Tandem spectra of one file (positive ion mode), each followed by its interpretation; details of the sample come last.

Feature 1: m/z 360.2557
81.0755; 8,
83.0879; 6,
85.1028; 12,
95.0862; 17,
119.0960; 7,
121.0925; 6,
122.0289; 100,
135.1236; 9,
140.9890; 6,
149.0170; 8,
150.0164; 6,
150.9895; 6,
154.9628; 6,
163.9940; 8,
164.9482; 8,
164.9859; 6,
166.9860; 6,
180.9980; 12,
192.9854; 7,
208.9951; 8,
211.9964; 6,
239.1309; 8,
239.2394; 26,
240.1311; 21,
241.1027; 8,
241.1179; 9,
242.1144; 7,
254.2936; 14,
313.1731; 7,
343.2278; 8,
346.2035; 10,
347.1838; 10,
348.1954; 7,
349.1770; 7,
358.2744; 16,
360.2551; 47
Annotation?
Best ion formula, uncertain: C19H38NO3S+. Much of the strong signal is not assigned to this ion. Elutes at 577 s.

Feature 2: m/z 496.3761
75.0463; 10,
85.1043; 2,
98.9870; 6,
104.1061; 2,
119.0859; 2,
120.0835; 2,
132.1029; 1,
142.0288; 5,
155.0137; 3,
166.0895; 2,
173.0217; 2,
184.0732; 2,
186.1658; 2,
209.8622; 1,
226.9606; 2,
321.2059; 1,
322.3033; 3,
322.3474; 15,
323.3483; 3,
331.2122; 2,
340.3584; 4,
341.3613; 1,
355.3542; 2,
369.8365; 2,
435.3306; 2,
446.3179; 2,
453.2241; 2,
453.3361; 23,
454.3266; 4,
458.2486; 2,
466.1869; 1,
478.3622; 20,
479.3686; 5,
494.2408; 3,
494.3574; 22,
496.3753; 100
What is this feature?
Composition C25H55NO6P+; not identified further. A better scan would help confirm this. Elutes at 576 s.

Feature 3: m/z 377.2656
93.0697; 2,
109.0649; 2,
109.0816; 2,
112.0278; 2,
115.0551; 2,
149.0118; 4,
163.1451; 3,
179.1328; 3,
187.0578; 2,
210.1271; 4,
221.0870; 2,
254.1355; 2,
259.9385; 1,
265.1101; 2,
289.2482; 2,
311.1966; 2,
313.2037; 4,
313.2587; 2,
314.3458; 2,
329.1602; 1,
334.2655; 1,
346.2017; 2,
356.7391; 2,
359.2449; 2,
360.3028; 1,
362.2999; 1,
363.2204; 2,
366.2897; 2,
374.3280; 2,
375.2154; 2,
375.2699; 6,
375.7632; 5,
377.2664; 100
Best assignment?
Low-mass fragments fit 109.0649 C7H9O+, 93.0697 C7H9+. Elutes at 576 s.

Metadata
Organism: Mus musculus
Instrument: maXis
Preparation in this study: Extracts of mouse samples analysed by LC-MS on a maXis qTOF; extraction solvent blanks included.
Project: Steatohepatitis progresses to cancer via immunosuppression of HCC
